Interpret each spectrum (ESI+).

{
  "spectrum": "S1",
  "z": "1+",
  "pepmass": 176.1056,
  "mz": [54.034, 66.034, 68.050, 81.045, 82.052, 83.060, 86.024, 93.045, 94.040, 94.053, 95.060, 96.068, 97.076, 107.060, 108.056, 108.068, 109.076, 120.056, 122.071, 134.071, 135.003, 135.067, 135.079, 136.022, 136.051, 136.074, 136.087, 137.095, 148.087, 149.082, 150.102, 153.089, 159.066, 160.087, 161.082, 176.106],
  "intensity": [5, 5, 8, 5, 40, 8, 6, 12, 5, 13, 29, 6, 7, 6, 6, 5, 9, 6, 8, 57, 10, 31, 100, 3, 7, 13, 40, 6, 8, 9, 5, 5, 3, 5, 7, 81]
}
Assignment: Small ions: 161.082 C8H9N4+, 149.082 C7H9N4+, 148.087 C8H10N3+, 136.087 C7H10N3+, 135.067 C6H7N4+, 134.071 C7H8N3+, 122.071 C6H8N3+, 120.056 C6H6N3+, 109.076 C6H9N2+, 108.056 C5H6N3+, 107.060 C6H7N2+, 68.050 C4H6N+. No formula scored well. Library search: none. Elutes at 665 s.

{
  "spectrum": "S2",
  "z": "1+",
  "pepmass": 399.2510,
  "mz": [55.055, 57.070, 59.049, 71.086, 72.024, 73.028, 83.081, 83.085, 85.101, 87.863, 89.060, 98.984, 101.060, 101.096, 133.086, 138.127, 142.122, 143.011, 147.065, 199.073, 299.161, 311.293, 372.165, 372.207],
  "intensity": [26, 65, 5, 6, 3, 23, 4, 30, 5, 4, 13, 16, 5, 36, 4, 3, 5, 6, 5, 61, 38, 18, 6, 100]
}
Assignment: C18H39O7P, seen as [M+H]+; assigned to Tri(butoxyethyl)phosphate, CCCCOCCOP(=O)(OCCOCCCC)OCCOCCCC. Likely class: Organic phosphoric acids and derivatives. Confidence 0.93. Elutes at 659 s.
Assigned peaks: m/z 55.055 C4H7+ | m/z 57.070 C4H9+ (piece *CCCC) | m/z 59.049 C3H7O+ | m/z 71.086 C5H11+ | m/z 73.028 C3H5O2+ | m/z 83.085 C6H11+ | m/z 85.101 C6H13+ | m/z 89.060 C4H9O2+ | m/z 98.984 H4O4P+ | m/z 101.060 C5H9O2+ | m/z 101.096 C6H13O+ (piece *CCOCCCC) | m/z 133.086 C6H13O3+ | m/z 143.011 C2H8O5P+ | m/z 147.065 C6H11O4+ | m/z 199.073 C6H16O5P+ | m/z 299.161 C12H28O6P+ (piece *OP(=O)(OCCOCCCC)OCCOCCCC)
Candidates for C18H39O7P [M+H]+, with the chance of each: Tri(butoxyethyl)phosphate, CCCCOCCOP(=O)(OCCOCCCC)OCCOCCCC 93% | not listed 7%

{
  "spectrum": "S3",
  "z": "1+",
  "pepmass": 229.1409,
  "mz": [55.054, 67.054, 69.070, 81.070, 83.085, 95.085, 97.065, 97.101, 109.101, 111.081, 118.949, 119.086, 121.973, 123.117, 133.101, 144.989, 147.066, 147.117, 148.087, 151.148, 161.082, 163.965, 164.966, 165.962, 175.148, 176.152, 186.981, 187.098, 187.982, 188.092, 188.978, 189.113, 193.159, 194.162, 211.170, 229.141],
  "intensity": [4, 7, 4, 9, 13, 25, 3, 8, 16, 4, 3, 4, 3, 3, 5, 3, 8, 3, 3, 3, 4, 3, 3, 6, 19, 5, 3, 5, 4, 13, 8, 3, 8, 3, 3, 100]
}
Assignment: Small ions: 148.087 C8H10N3+. No formula scored well. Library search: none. Elutes at 668 s.

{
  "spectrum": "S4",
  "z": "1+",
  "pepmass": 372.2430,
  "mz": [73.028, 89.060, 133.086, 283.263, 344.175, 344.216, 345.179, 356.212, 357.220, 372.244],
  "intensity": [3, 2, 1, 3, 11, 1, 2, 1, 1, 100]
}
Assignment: Tentative composition C25H30N3+. Elutes at 658 s.

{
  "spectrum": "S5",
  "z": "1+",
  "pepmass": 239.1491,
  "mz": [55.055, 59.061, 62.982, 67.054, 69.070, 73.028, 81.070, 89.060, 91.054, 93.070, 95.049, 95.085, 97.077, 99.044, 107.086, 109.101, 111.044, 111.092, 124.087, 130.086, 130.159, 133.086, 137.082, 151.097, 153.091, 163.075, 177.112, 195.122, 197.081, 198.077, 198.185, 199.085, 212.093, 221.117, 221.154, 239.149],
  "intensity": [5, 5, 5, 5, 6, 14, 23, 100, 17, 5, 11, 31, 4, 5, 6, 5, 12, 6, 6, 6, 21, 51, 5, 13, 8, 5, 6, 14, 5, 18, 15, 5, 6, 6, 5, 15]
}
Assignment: Tentatively pentaethylene glycol, OCCOCCOCCOCCOCCO or a related isomer (C10H22O6, [M+H]+). A better scan would help confirm this. Confidence 0.70. Elutes at 660 s.
Assigned peaks: m/z 55.055 C4H7+ | m/z 67.054 C5H7+ | m/z 69.070 C5H9+ | m/z 73.028 C3H5O2+ | m/z 81.070 C6H9+ | m/z 89.060 C4H9O2+ | m/z 91.054 C7H7+ | m/z 93.070 C7H9+ | m/z 95.049 C6H7O+ | m/z 95.085 C7H11+ | m/z 99.044 C5H7O2+ | m/z 107.086 C8H11+ | m/z 109.101 C8H13+ | m/z 111.044 C6H7O2+ | m/z 133.086 C6H13O3+ | m/z 151.097 C6H15O4+ loss of C4H8O2 | m/z 153.091 C9H13O2+ loss of CH10O4 | m/z 177.112 C8H17O4+ loss of C2H6O2 | m/z 195.122 C8H19O5+ loss of C2H4O | m/z 239.149 precursor
Candidates for C10H22O6 [M+H]+, with the chance of each: pentaethylene glycol, OCCOCCOCCOCCOCCO 42% | not listed 58%

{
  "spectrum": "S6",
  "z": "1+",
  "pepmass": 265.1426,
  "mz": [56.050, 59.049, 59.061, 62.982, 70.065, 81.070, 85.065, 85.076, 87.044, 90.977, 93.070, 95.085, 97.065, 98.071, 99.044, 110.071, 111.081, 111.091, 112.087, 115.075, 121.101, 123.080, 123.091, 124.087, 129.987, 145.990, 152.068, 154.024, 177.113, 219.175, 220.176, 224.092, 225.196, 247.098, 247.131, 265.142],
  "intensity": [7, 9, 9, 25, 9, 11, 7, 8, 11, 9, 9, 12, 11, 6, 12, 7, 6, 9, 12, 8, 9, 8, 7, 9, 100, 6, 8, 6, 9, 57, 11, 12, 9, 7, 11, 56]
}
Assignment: Mass differences fit H2O to 247.131. Small ions: 124.087 C6H10N3+, 123.080 C8H11O+, 121.101 C9H13+, 115.075 C6H11O2+, 112.087 C5H10N3+, 111.091 C6H11N2+, 111.081 C7H11O+, 110.071 C5H8N3+, 99.044 C5H7O2+, 98.071 C4H8N3+, 97.065 C6H9O+, 95.085 C7H11+, 93.070 C7H9+, 87.044 C4H7O2+, 85.076 C4H9N2+, 85.065 C5H9O+, 81.070 C6H9+, 70.065 C4H8N+, 59.061 C2H7N2+, 59.049 C3H7O+, 56.050 C3H6N+. No formula scored well. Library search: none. Elutes at 663 s.

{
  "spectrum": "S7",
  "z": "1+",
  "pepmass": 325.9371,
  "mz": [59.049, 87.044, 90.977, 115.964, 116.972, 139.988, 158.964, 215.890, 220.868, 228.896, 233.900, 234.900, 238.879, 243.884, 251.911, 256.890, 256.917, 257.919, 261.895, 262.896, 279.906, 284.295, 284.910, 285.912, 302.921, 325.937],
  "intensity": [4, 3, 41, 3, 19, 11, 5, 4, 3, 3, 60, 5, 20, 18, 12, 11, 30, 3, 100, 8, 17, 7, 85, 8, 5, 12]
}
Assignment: Likely inorganic or metal-containing ion. Confidence 0.80. Elutes at 661 s.

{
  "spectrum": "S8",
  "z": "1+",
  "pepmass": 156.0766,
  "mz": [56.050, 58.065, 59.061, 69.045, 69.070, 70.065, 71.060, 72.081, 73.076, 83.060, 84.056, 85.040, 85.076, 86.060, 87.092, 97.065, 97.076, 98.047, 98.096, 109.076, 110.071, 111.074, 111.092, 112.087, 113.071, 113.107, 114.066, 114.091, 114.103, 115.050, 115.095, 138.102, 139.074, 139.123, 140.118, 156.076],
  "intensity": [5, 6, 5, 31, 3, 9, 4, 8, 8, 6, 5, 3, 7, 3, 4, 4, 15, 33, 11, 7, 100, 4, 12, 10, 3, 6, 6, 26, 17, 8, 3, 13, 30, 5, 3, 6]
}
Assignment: [M+H]+ of C6H9N3O2, probably histidine, NC(Cc1c[nH]cn1)C(=O)O. Confidence 0.75. Elutes at 665 s.
Assigned peaks: m/z 56.050 C3H6N+ | m/z 58.065 C3H8N+ loss of C3H2N2O2 | m/z 59.061 C2H7N2+ loss of C4H3NO2 | m/z 69.045 C3H5N2+ loss of C3H5NO2 | m/z 70.065 C4H8N+ loss of C2H2N2O2 | m/z 72.081 C4H10N+ loss of C2N2O2 | m/z 73.076 C3H9N2+ loss of C3HNO2 | m/z 83.060 C4H7N2+ (piece *Cc1c[nH]cn1) | m/z 84.056 C3H6N3+ loss of C3H4O2 | m/z 85.076 C4H9N2+ loss of C2HNO2 | m/z 97.076 C5H9N2+ loss of CHNO2 | m/z 110.071 C5H8N3+ histidine immonium | m/z 112.087 C5H10N3+ loss of CO2 | m/z 114.066 C4H8N3O+ loss of C2H2O | m/z 115.050 C4H7N2O2+ loss of C2H3N | m/z 139.074 C6H9N3O+• | m/z 156.076 precursor
Candidates for C6H9N3O2 [M+H]+, with the chance of each: histidine, NC(Cc1c[nH]cn1)C(=O)O 75% | not listed 25%

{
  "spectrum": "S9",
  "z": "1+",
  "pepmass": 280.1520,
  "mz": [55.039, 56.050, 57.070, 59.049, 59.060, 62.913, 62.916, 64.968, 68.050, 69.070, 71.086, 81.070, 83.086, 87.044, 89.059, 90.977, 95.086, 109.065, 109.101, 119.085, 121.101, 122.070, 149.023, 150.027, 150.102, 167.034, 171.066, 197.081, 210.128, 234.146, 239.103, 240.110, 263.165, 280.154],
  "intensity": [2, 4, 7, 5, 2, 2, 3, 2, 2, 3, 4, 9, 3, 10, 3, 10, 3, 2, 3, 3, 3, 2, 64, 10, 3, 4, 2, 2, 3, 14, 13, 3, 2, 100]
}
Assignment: Mass differences fit CH2O2 to 234.146. Small ions: 95.086 C7H11+, 89.059 C4H9O2+, 87.044 C4H7O2+, 81.070 C6H9+, 71.086 C5H11+, 59.049 C3H7O+, 57.070 C4H9+, 56.050 C3H6N+. No formula scored well. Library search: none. Elutes at 664 s.

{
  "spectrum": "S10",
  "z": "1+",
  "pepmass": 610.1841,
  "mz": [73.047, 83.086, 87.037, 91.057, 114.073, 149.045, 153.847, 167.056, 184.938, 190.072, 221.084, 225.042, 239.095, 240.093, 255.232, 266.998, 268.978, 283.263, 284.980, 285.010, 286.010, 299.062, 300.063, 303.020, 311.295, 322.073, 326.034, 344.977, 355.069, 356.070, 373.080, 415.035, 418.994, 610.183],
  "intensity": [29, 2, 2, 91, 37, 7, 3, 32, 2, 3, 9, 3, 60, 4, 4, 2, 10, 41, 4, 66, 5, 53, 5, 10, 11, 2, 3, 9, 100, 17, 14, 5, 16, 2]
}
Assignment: Likely siloxane background ion. Confidence 0.95. Elutes at 662 s.

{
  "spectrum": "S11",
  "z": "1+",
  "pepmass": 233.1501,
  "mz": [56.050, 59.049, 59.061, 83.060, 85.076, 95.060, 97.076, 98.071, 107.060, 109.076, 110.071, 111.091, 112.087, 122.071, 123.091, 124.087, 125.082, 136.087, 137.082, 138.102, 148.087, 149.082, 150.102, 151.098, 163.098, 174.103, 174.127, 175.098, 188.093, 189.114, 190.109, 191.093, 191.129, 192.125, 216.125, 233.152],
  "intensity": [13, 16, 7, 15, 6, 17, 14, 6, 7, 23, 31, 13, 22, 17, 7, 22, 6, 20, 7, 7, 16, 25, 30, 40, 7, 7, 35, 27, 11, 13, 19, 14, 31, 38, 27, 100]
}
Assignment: Tentative composition C11H17N6+. This ion alone may not settle the call. Confidence 0.79. Elutes at 659 s.
Assigned peaks: m/z 56.050 C3H6N+ | m/z 59.061 C2H7N2+ | m/z 83.060 C4H7N2+ | m/z 85.076 C4H9N2+ | m/z 95.060 C5H7N2+ | m/z 97.076 C5H9N2+ | m/z 98.071 C4H8N3+ | m/z 107.060 C6H7N2+ | m/z 109.076 C6H9N2+ | m/z 110.071 C5H8N3+ | m/z 111.091 C6H11N2+ | m/z 112.087 C5H10N3+ | m/z 122.071 C6H8N3+ | m/z 123.091 C7H11N2+ | m/z 124.087 C6H10N3+ | m/z 125.082 C5H9N4+ | m/z 136.087 C7H10N3+ loss of C4H7N3 | m/z 137.082 C6H9N4+ loss of C5H8N2 | m/z 138.102 C7H12N3+ loss of C4H5N3 | m/z 148.087 C8H10N3+ loss of C3H7N3 | m/z 149.082 C7H9N4+ loss of C4H8N2 | m/z 150.102 C8H12N3+ loss of C3H5N3 | m/z 151.098 C7H11N4+ loss of C4H6N2 | m/z 163.098 C8H11N4+ loss of C3H6N2 | m/z 174.103 C10H12N3+ loss of CH5N3 | m/z 175.098 C9H11N4+ loss of C2H6N2 | m/z 188.093 C9H10N5+ loss of C2H7N | m/z 189.114 C10H13N4+ loss of CH4N2 | m/z 190.109 C9H12N5+ loss of C2H5N | m/z 191.129 C10H15N4+ loss of CH2N2 | m/z 192.125 C9H14N5+ loss of C2H3N | m/z 216.125 C11H14N5+ loss of NH3 | m/z 233.152 precursor

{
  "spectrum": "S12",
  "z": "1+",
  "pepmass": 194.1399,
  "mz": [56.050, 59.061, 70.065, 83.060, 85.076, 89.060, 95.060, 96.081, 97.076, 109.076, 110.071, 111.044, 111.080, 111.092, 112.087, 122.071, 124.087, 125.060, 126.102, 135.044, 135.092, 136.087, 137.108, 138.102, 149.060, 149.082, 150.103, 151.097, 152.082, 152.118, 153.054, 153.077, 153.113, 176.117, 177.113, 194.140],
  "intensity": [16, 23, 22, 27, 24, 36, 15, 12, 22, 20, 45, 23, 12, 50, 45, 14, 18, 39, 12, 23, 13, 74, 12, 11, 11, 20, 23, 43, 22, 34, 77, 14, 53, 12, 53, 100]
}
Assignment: Tentative composition C9H16N5+. Confidence 0.88. Elutes at 660 s.
Assigned peaks: m/z 56.050 C3H6N+ | m/z 59.061 C2H7N2+ | m/z 70.065 C4H8N+ | m/z 83.060 C4H7N2+ | m/z 85.076 C4H9N2+ | m/z 95.060 C5H7N2+ loss of C4H9N3 | m/z 96.081 C6H10N+ loss of C3H6N4 | m/z 97.076 C5H9N2+ loss of C4H7N3 | m/z 109.076 C6H9N2+ loss of C3H7N3 | m/z 110.071 C5H8N3+ loss of C4H8N2 | m/z 111.092 C6H11N2+ loss of C3H5N3 | m/z 112.087 C5H10N3+ loss of C4H6N2 | m/z 122.071 C6H8N3+ loss of C3H8N2 | m/z 124.087 C6H10N3+ loss of C3H6N2 | m/z 126.102 C6H12N3+ loss of C3H4N2 | m/z 135.092 C8H11N2+ loss of CH5N3 | m/z 136.087 C7H10N3+ loss of C2H6N2 | m/z 137.108 C8H13N2+ loss of CH3N3 | m/z 138.102 C7H12N3+ loss of C2H4N2 | m/z 149.082 C7H9N4+ loss of C2H7N | m/z 150.103 C8H12N3+ loss of CH4N2 | m/z 151.097 C7H11N4+ loss of C2H5N | m/z 152.118 C8H14N3+ loss of CH2N2 | m/z 153.113 C7H13N4+ loss of C2H3N | m/z 194.140 precursor

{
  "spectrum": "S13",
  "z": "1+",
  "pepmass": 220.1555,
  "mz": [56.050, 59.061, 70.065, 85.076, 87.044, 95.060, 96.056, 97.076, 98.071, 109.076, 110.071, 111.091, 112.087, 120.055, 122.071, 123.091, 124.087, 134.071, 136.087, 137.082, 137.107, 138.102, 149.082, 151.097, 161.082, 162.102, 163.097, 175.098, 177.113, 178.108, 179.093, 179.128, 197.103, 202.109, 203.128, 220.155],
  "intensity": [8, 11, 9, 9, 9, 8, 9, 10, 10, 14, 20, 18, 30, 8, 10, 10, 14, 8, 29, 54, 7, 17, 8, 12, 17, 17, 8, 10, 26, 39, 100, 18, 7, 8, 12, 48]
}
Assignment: Tentative composition C11H18N5+. Confidence 0.52. Elutes at 665 s.
Assigned peaks: m/z 56.050 C3H6N+ | m/z 59.061 C2H7N2+ | m/z 70.065 C4H8N+ | m/z 85.076 C4H9N2+ | m/z 95.060 C5H7N2+ | m/z 96.056 C4H6N3+ | m/z 97.076 C5H9N2+ | m/z 98.071 C4H8N3+ | m/z 109.076 C6H9N2+ | m/z 110.071 C5H8N3+ | m/z 111.091 C6H11N2+ | m/z 112.087 C5H10N3+ | m/z 120.055 C6H6N3+ | m/z 122.071 C6H8N3+ loss of C5H10N2 | m/z 123.091 C7H11N2+ loss of C4H7N3 | m/z 124.087 C6H10N3+ loss of C5H8N2 | m/z 134.071 C7H8N3+ loss of C4H10N2 | m/z 136.087 C7H10N3+ loss of C4H8N2 | m/z 137.082 C6H9N4+ loss of C5H9N | m/z 137.107 C8H13N2+ loss of C3H5N3 | m/z 138.102 C7H12N3+ loss of C4H6N2 | m/z 149.082 C7H9N4+ loss of C4H9N | m/z 151.097 C7H11N4+ loss of C4H7N | m/z 161.082 C8H9N4+ loss of C3H9N | m/z 162.102 C9H12N3+ loss of C2H6N2 | m/z 163.097 C8H11N4+ loss of C3H7N | m/z 175.098 C9H11N4+ loss of C2H7N | m/z 178.108 C8H12N5+ loss of C3H6 | m/z 179.128 C9H15N4+ loss of C2H3N | m/z 220.155 precursor

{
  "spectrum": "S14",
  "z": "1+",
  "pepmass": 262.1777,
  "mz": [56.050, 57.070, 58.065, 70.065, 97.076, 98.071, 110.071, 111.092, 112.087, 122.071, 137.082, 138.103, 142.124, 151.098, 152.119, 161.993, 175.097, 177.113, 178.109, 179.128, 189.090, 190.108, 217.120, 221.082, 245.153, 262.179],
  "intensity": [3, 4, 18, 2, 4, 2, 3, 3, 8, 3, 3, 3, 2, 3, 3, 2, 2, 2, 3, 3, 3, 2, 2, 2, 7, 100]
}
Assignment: Mass differences fit C2H7N to 217.120. Small ions: 151.098 C7H11N4+, 137.082 C6H9N4+, 112.087 C5H10N3+, 111.092 C6H11N2+, 98.071 C4H8N3+, 97.076 C5H9N2+, 70.065 C4H8N+, 58.065 C3H8N+, 57.070 C4H9+, 56.050 C3H6N+. No formula scored well. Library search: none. Elutes at 665 s.

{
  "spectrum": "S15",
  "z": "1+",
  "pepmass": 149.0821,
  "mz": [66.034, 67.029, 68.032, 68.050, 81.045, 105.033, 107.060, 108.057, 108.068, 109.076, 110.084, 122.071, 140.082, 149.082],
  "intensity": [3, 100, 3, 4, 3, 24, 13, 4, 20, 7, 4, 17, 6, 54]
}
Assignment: Likely formula C7H8N4 ([M+H]+, ion C7H9N4+). Confidence 0.80. Elutes at 668 s.
Assigned peaks: m/z 67.029 C3H3N2+ loss of C4H6N2 | m/z 107.060 C6H7N2+ loss of CH2N2 | m/z 108.068 C6H8N2+• | m/z 109.076 C6H9N2+ loss of CN2 | m/z 122.071 C6H8N3+ loss of HCN | m/z 149.082 precursor
Candidates for C7H8N4 [M+H]+, with the chance of each: (4,6-Dimethylpyrimidin-2-yl)cyanamide, Cc1cc(C)nc(NC#N)n1 9% | (2,6-dimethylpyrimidin-4-yl)cyanamide, Cc1cc(NC#N)nc(C)n1 9% | 5,7-dimethyl-[1,2,4]triazolo[1,5-a]pyrimidine, Cc1cc(C)n2ncnc2n1 6% | not listed 76%

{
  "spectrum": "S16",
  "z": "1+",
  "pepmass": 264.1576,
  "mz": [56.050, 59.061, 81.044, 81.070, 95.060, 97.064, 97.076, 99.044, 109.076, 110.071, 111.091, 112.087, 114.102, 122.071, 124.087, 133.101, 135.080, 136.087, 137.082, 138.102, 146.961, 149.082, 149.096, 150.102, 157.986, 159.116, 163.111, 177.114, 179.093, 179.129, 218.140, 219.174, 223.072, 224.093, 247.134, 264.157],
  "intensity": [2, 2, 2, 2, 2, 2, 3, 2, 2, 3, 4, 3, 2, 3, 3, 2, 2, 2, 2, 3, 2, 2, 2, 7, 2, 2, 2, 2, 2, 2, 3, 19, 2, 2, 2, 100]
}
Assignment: Small ions: 159.116 C12H15+, 149.096 C10H13O+, 149.082 C7H9N4+, 137.082 C6H9N4+, 135.080 C9H11O+, 133.101 C10H13+, 114.102 C5H12N3+, 112.087 C5H10N3+, 111.091 C6H11N2+, 99.044 C5H7O2+, 97.076 C5H9N2+, 97.064 C6H9O+, 81.070 C6H9+, 59.061 C2H7N2+, 56.050 C3H6N+. No formula scored well. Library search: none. Elutes at 664 s.

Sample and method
Source given for the study: built environment
Acquired on: Q Exactive
Surface location: couch_Rarmrest
Extract: 50% ethanol
Material: wood surface swab
Setting: research building
Method: C18 positive ESI Q Exactive Plus
Project: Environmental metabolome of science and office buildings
